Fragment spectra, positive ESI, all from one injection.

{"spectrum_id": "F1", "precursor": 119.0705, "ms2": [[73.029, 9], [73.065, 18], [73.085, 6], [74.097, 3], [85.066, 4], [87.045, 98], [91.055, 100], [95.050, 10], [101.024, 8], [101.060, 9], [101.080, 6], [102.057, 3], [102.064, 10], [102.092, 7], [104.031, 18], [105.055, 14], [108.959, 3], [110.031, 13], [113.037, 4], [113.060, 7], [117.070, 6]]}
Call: Ion C5H11O3+, likely [M+H]+ of C5H10O3; structure open. RT = 359 s

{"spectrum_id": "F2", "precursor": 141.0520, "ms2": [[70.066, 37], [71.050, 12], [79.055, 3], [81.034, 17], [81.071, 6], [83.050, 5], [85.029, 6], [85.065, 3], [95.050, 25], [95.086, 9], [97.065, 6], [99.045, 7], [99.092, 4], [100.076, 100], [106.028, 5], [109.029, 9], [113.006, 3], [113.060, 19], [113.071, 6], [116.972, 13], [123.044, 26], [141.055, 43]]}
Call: Small ions: 99.045 C5H7O2+, 85.029 C4H5O2+, 71.050 C4H7O+. No confident formula. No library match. RT = 360 s

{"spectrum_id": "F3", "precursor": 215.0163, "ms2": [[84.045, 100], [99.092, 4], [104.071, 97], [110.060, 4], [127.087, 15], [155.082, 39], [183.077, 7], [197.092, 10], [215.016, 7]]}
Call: Best ion formula, uncertain: C6H8NaO7+. This ion alone may not settle the call. Much of the strong signal is not assigned to this ion. RT = 360 s

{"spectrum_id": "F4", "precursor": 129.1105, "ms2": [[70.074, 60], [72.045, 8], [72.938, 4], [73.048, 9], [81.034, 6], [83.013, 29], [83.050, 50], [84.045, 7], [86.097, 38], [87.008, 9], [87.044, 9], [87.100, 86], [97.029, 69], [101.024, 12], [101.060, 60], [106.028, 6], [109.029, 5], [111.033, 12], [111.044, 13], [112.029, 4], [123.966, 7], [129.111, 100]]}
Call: Best ion formula, uncertain: C7H14NO+. What was isolated is the M+1 isotope of that ion. RT = 361 s

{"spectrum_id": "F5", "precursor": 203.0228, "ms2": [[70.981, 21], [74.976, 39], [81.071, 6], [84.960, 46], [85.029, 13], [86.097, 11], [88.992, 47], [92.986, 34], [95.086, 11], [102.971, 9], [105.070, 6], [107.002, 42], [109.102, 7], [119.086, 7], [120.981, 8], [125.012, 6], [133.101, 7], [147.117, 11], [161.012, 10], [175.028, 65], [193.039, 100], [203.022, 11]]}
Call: Likely calcium adduct ion: CaC6H11O5+. RT = 361 s

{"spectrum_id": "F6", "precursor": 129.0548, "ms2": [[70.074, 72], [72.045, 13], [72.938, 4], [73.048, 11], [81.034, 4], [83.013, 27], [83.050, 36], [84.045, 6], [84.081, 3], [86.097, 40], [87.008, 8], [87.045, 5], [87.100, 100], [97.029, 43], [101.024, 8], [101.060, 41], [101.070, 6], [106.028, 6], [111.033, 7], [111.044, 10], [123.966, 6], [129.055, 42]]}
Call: Neutral losses: CO to 101.060, CH4O to 97.029, CH2O2 to 83.050, C2H6O to 83.013. Small ions: 111.044 C6H7O2+, 101.060 C5H9O2+, 101.024 C4H5O3+, 97.029 C5H5O2+, 87.045 C4H7O2+, 87.008 C3H3O3+, 84.045 C4H6NO+, 83.050 C5H7O+, 83.013 C4H3O2+. No confident formula. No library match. RT = 363 s

{"spectrum_id": "F7", "charge": "1+", "precursor": 131.0704, "ms2": [[71.013, 42, "C3H3O2+"], [71.050, 9, "C4H7O+"], [71.930, 23], [72.938, 8], [85.029, 49, "C4H5O2+"], [85.065, 100, "C5H9O+"], [89.008, 3], [89.060, 2], [89.907, 2], [89.940, 8], [90.948, 4], [91.005, 3], [95.050, 5, "C6H7O+"], [98.013, 11], [103.039, 6, "C4H7O3+"], [103.055, 4], [107.018, 2], [107.951, 21], [113.024, 27], [113.060, 13, "C6H9O2+"], [125.961, 40], [131.070, 3, "precursor"]]}
Call: Ion C6H11O3+, likely [M+H]+ of C6H10O3; structure open. RT = 371 s

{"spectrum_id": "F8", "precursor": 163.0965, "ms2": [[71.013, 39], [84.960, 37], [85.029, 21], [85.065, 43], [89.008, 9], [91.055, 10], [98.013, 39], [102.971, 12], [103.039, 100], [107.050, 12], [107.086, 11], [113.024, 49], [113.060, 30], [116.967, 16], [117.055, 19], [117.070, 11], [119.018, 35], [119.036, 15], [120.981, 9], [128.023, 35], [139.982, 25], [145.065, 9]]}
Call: Ion C7H15O4+, likely [M+H]+ of C7H14O4; structure open. RT = 373 s

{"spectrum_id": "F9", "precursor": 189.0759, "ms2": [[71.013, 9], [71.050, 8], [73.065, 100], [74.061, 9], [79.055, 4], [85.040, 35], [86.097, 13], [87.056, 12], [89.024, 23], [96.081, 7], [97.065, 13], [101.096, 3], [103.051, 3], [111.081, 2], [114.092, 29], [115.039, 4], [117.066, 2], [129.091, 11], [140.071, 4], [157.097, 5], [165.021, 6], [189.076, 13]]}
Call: Small ions: 129.091 C7H13O2+, 97.065 C6H9O+, 96.081 C6H10N+, 89.024 C3H5O3+, 87.056 C3H7N2O+, 85.040 C3H5N2O+, 73.065 C4H9O+, 71.050 C4H7O+, 71.013 C3H3O2+. No confident formula. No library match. RT = 376 s

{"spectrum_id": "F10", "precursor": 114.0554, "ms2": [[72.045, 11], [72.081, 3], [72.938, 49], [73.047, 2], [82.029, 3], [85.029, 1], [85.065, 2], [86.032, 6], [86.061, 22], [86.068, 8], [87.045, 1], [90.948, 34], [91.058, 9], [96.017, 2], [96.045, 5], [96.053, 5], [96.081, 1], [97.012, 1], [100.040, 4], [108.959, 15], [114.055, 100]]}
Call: The ion is C5H8NO2+. Possibly formed in the source. RT = 380 s

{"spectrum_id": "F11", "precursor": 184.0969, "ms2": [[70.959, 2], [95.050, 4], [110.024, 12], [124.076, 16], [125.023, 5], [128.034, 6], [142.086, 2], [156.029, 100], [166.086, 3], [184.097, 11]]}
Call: Best ion formula, uncertain: C9H14NO3+. RT = 383 s

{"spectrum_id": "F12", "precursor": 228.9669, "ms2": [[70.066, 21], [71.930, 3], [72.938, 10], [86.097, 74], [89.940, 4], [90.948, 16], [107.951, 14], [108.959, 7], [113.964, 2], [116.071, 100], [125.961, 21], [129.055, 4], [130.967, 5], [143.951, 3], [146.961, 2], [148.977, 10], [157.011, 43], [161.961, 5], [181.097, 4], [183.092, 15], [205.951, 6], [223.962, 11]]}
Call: Likely inorganic or metal-containing ion. RT = 386 s

{"spectrum_id": "F13", "precursor": 229.1547, "ms2": [[70.066, 20, "C4H8N+"], [71.930, 3], [72.938, 8], [86.097, 75, "C5H12N+"], [89.940, 4], [90.948, 15], [107.951, 11], [108.959, 7], [116.071, 100, "C5H10NO2+"], [125.961, 17], [129.055, 3], [130.967, 4], [143.951, 2], [148.977, 9], [157.011, 43], [161.961, 3], [181.098, 4], [183.092, 15], [205.951, 6], [223.961, 9], [229.155, 10, "precursor"]]}
Call: [M+H]+ of C11H20N2O3; a weak lead is H-Ile-Pro-OH, CCC(C)C(N)C(=O)N1CCCC1C(=O)O or something close to it. Likely class: Carboxylic acids and derivatives. RT = 389 s.
Structure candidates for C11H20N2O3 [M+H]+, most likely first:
H-Ile-Pro-OH, CCC(C)C(N)C(=O)N1CCCC1C(=O)O (0.21)
Leucylproline, CC(C)CC(N)C(=O)N1CCCC1C(=O)O (0.09)
other (0.70)

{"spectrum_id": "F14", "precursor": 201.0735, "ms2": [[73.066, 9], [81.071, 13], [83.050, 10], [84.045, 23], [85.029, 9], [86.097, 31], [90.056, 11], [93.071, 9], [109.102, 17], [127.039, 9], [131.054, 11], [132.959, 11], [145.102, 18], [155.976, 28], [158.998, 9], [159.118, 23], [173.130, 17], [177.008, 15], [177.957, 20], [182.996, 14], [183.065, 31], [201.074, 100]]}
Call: Small ions: 127.039 C6H7O3+, 90.056 C3H8NO2+. No confident formula. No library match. RT = 391 s

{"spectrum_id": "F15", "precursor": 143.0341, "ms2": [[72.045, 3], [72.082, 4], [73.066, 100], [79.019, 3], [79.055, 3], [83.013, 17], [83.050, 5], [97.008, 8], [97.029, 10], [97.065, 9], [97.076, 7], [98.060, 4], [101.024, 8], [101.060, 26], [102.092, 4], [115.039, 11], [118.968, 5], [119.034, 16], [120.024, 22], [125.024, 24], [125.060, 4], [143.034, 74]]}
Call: The ion is C6H7O4+. This scan alone may not settle the call. RT = 400 s

{"spectrum_id": "F16", "charge": "1+", "precursor": 166.0500, "ms2": [[91.055, 3], [92.050, 9, "C6H6N+"], [94.029, 4, "C5H4NO+"], [96.045, 6, "C5H6NO+"], [103.055, 4], [106.066, 3], [107.050, 4, "C7H7O+"], [108.045, 11, "C6H6NO+"], [110.060, 4, "C6H8NO+"], [120.045, 47, "C7H6NO+"], [120.081, 74], [120.966, 3], [121.065, 9], [122.060, 9, "C7H8NO+"], [124.040, 3, "C6H6NO2+"], [131.050, 3], [138.055, 47, "C7H8NO2+"], [138.091, 4], [142.967, 10], [148.039, 6, "C8H6NO2+"], [148.076, 3], [166.050, 100, "precursor"]]}
Call: Ion C8H8NO3+, likely [M+H]+ of C8H7NO3; structure open. RT = 402 s.
Structure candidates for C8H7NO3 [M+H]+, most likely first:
Formylanthranilic acid, O=CNc1ccccc1C(=O)O (0.45)
Isatinic acid, Nc1ccccc1C(=O)C(=O)O (0.11)
2-Hydroxy-4H-benzo[1,4]oxazin-3-one, O=C1Nc2ccccc2OC1O (0.09)
other (0.35)

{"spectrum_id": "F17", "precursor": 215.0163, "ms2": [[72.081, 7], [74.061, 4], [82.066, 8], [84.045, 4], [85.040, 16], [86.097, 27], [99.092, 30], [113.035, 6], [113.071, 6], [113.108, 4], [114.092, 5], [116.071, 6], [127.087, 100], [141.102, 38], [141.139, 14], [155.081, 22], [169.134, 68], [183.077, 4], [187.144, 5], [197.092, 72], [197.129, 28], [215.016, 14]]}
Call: No confident formula. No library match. RT = 408 s

{"spectrum_id": "F18", "charge": "1+", "precursor": 257.1497, "ms2": [[70.066, 4, "C4H8N+"], [72.938, 2], [86.097, 5, "C5H12N+"], [90.948, 4], [98.061, 100, "C5H8NO+"], [123.946, 2], [125.961, 2], [139.977, 2], [143.082, 9, "C6H11N2O2+"], [144.065, 4], [145.966, 2], [159.982, 6], [163.977, 7], [165.993, 3], [177.992, 3], [181.987, 4], [187.976, 3], [205.987, 3], [211.144, 46, "C11H19N2O2+"], [219.966, 3], [233.982, 3], [257.150, 41, "precursor"]]}
Call: Ion C12H21N2O4+, likely [M+H]+ of C12H20N2O4; structure open. Likely class: Carboxylic acids and derivatives. RT = 411 s.
Structure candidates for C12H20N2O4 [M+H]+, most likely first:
CCC(C)C(NC(=O)C1CCC(=O)N1C)C(=O)O (0.33)
other (0.67)

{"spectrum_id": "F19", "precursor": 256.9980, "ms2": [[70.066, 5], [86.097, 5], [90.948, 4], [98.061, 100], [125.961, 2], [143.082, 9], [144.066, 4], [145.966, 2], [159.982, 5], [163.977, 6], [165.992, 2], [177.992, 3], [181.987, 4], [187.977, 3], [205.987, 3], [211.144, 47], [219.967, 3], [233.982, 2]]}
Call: Likely inorganic or metal-containing ion. This scan alone may not settle the call. RT = 417 s

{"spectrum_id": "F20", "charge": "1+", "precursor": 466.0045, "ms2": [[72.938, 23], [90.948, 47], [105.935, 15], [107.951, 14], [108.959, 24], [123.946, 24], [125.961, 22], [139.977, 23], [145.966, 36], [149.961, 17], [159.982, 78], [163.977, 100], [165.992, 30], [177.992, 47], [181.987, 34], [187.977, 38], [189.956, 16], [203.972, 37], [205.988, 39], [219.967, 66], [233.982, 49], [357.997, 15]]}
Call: Likely inorganic or metal-containing ion. RT = 418 s

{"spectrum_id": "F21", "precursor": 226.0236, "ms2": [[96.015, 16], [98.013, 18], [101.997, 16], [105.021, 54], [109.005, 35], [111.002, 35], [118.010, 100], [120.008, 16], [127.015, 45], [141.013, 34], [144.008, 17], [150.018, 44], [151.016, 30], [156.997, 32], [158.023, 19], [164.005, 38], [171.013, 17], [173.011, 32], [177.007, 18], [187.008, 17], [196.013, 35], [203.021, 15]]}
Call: Neutral losses: CH2O to 196.013. No confident formula. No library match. RT = 418 s

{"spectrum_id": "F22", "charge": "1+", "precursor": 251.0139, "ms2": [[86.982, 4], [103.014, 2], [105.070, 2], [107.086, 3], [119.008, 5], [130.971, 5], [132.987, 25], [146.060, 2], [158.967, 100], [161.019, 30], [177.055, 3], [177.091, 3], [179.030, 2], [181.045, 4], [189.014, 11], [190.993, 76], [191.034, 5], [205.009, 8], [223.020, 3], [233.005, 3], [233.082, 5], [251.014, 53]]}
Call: Likely calcium adduct ion: CaC6H13NO5S+. RT = 420 s

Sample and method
Source given for the study: Streptomyces
MS platform: Q Exactive
Genotype: wild type
Extract: methanol
Study: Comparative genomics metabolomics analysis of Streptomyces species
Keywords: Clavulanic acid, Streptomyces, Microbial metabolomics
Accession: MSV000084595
